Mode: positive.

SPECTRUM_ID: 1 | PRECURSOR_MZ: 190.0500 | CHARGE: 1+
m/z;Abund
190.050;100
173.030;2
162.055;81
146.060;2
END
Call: [M+H]+ of C10H7NO3; best candidate, uncertain: Kynurenic acid, O=C(O)c1cc(=O)c2ccccc2[nH]1. (p = 0.52). Eluted at 364 s. CE 30.
Assigned peaks: 190.050 C10H8NO3+ precursor; 162.055 C9H8NO2+ (CO lost)
Chance of each structure for C10H7NO3 [M+H]+: Kynurenic acid, O=C(O)c1cc(=O)c2ccccc2[nH]1, p=0.52; 8-hydroxy-2-quinolinecarboxylic acid, O=C(O)c1ccc2cccc(O)c2n1, p=0.07; not listed, p=0.41

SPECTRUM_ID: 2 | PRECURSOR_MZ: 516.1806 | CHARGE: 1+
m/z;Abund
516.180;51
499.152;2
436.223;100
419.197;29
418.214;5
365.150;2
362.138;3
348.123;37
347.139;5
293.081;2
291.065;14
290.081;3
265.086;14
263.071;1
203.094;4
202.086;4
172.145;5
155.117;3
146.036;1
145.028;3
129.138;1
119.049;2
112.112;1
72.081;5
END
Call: Tentatively cadabicine sulfate, O=C1C=Cc2ccc(OS(=O)(=O)O)c(c2)Oc2ccc(cc2)C=CC(=O)NCCCNCCCCN1 or a related isomer (C25H29N3O7S, [M+H]+). Class: Macrolactams. (p = 0.52). Eluted at 366 s. CE 30.
Assigned peaks: 516.180 C25H30N3O7S+ precursor; 436.223 C25H30N3O4+ (SO3 lost); 419.197 C25H27N2O4+ (H3NO3S lost); 418.214 C25H28N3O3+ (H2O4S lost); 347.139 C21H19N2O3+ (C4H11NO4S lost); 202.086 C12H12NO2+; 172.145 C8H18N3O+; 72.081 C4H10N+
Chance of each structure for C25H29N3O7S [M+H]+: cadabicine sulfate, O=C1C=Cc2ccc(OS(=O)(=O)O)c(c2)Oc2ccc(cc2)C=CC(=O)NCCCNCCCCN1, p=0.33; O=C1C=Cc2ccc(cc2)Oc2cc(ccc2OS(=O)(=O)O)C=CC(=O)NCCCNCCCCN1 (in silico), p=0.05; not listed, p=0.62

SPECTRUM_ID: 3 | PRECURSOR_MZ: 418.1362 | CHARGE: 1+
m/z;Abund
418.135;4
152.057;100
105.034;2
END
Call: Likely formula C18H19N5O7 ([M+H]+, ion C18H20N5O7+). Class: Purine nucleosides. (p = 0.78). Eluted at 366 s. CE 30.
Assigned peaks: 418.135 C18H20N5O7+ precursor; 152.057 C5H6N5O+

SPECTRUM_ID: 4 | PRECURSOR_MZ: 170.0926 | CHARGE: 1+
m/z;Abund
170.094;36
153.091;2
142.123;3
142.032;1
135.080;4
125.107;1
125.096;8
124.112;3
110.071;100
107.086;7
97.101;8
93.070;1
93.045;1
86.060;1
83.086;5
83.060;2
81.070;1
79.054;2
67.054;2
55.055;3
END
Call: [M+H]+ of C7H11N3O2, probably Histidine methyl ester, COC(=O)C(N)Cc1c[nH]cn1. Class: Carboxylic acids and derivatives. (p = 0.78). Eluted at 367 s. CE 30.
Assigned peaks: 170.094 C7H12N3O2+ precursor; 110.071 C5H8N3+ histidine immonium; 83.086 C6H11+ (CHN3O2 lost)
Chance of each structure for C7H11N3O2 [M+H]+: Histidine methyl ester, COC(=O)C(N)Cc1c[nH]cn1, p=0.78; not listed, p=0.22

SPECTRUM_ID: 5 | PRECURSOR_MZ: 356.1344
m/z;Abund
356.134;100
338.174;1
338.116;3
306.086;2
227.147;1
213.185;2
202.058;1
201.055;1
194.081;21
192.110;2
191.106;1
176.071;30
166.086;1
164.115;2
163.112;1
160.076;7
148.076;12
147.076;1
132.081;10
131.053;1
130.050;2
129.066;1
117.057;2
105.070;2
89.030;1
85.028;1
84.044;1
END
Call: Tentative composition C16H22NO8+. (p = 0.77). Eluted at 367 s. CE 30.
Assigned peaks: 356.134 C16H22NO8+ precursor; 194.081 C10H12NO3+ (C6H10O5 lost); 191.106 C12H15O2+ (C4H7NO6 lost); 176.071 C10H10NO2+ (C6H12O6 lost); 163.112 C11H15O+ (C5H7NO7 lost); 160.076 C10H10NO+ (C6H12O7 lost); 148.076 C9H10NO+; 132.081 C9H10N+; 130.050 C5H8NO3+; 105.070 C8H9+; 85.028 C4H5O2+

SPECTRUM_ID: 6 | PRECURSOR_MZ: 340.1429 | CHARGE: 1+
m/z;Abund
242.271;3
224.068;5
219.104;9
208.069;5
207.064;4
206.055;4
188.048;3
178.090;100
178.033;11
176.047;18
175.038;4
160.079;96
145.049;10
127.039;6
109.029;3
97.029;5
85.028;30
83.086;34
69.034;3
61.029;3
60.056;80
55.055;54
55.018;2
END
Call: Likely formula C13H25NO7S ([M+H]+, ion C13H26NO7S+). (p = 0.77). Eluted at 368 s. CE 30.
Assigned peaks: 178.090 C7H16NO2S+ (C6H10O5 lost); 178.033 C9H8NOS+ (C4H18O6 lost); 176.047 C10H8O3+•; 160.079 C7H14NOS+ (C6H12O6 lost); 145.049 C6H9O4+ (C7H17NO3S lost); 127.039 C6H7O3+; 97.029 C5H5O2+; 85.028 C4H5O2+; 83.086 C6H11+; 55.055 C4H7+

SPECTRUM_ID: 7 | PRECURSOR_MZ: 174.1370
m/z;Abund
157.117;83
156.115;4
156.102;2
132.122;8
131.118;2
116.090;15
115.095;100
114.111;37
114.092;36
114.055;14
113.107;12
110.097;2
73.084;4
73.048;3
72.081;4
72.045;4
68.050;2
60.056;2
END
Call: Small ions: 114.092 C6H12NO+, 113.107 C6H13N2+. No confident formula. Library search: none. The spectrum may be mixed. Eluted at 368 s. CE 30.

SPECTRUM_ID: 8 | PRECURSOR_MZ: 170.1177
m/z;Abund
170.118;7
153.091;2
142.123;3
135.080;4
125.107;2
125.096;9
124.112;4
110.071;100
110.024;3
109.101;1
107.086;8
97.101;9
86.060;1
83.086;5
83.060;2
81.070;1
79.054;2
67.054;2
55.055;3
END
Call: The ion is C9H16NO2+. The spectrum may be mixed. Eluted at 369 s. CE 30.

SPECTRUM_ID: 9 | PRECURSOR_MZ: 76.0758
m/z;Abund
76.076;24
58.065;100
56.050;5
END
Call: [M+H]+ of C3H9NO, probably N-Methylethanolamine, CNCCO. Class: Organonitrogen compounds. (p = 0.74). Eluted at 369 s. CE 30.
Assigned peaks: 76.076 C3H10NO+ precursor; 58.065 C3H8N+ (H2O lost)
Chance of each structure for C3H9NO [M+H]+: N-Methylethanolamine, CNCCO, p=0.74; Trimethylamine N-oxide, C[N+](C)(C)[O-], p=0.04; not listed, p=0.22

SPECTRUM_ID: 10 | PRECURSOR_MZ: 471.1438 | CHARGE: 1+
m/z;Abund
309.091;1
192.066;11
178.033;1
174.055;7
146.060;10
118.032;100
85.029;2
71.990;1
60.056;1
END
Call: Formula candidates: C20H27N2O9S+ 0.82. Top candidate: [M+H]+ of C20H26N2O9S. Under C20H27N2O9S+: assigned ions: 192.066 C10H10NO3+, 174.055 C10H8NO2+, 146.060 C9H8NO+, 118.032 C4H8NOS+. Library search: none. Eluted at 370 s. CE 30.

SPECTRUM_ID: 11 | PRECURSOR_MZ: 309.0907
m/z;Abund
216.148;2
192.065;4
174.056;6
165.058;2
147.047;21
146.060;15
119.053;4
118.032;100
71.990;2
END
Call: Tentative composition C14H17N2O4S+. (p = 0.58). Eluted at 370 s. CE 30.
Assigned peaks: 192.065 C10H10NO3+ (C4H7NOS lost); 174.056 C10H8NO2+ (C4H9NO2S lost); 147.047 C6H11O2S+ (C8H6N2O2 lost); 146.060 C9H8NO+ (C5H9NO3S lost); 118.032 C4H8NOS+ (C10H9NO3 lost)

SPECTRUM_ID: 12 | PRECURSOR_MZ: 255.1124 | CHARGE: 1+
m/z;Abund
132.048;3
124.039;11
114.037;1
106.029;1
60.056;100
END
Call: Small ions: 124.039 C6H6NO2+. Formula candidates: C7H19N4O4S+ 0.18. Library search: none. Eluted at 370 s. CE 30.

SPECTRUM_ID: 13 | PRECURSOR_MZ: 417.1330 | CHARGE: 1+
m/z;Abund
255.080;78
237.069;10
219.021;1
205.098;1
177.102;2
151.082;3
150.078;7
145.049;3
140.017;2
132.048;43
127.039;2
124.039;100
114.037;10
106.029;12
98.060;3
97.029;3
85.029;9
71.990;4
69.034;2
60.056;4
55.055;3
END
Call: Tentative composition C17H25N2O8S+. (p = 0.61). Eluted at 370 s. CE 30.
Assigned peaks: 255.080 C11H15N2O3S+ (C6H10O5 lost); 237.069 C11H13N2O2S+ (C6H12O6 lost); 132.048 C5H10NOS+; 124.039 C6H6NO2+; 114.037 C5H8NS+; 106.029 C6H4NO+; 85.029 C4H5O2+
Chance of each structure for C17H24N2O8S [M+H]+: O=C(OCCCCC(=NO)SC1OC(CO)C(O)C(O)C1O)c1cccnc1 (in silico), p=0.16; not listed, p=0.84

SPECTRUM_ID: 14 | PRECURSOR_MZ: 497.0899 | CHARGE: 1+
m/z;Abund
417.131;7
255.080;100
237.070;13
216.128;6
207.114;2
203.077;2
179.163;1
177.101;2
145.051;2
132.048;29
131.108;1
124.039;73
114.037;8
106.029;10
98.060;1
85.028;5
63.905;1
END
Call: Likely formula C17H24N2O11S2 ([M+H]+, ion C17H25N2O11S2+). (p = 0.80). Eluted at 371 s. CE 30.
Assigned peaks: 255.080 C11H15N2O3S+; 237.070 C11H13N2O2S+; 132.048 C5H10NOS+; 124.039 C6H6NO2+; 114.037 C5H8NS+; 106.029 C6H4NO+; 85.028 C4H5O2+
Chance of each structure for C17H24N2O11S2 [M+H]+: O=C(OCCCCC(=NOS(=O)(=O)O)SC1OC(CO)C(O)C(O)C1O)c1cccnc1 (in silico), p=0.22; not listed, p=0.78

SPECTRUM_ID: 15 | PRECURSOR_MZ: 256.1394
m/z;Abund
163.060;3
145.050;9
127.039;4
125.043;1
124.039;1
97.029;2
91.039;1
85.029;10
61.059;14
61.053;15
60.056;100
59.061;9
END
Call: The ion is C9H22NO7+. A better scan would help confirm this. The spectrum may be mixed. Eluted at 371 s. CE 30.

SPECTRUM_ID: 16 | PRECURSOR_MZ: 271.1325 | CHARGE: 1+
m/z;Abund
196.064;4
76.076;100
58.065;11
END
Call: Tentative composition C9H23N2O5S+. (p = 0.56). Eluted at 371 s. CE 30.
Assigned peaks: 196.064 C6H14NO4S+ (C3H9NO lost); 76.076 C3H10NO+ (C6H13NO4S lost); 58.065 C3H8N+

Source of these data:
Organism: Arabidopsis thaliana
Instrument: Thermo Q Exactive HF hybrid Orbitrap
Material: plant tissue
Method: HILIC amide, positive mode
Data set: Arabidopsis Nit1 knockout metabolomics
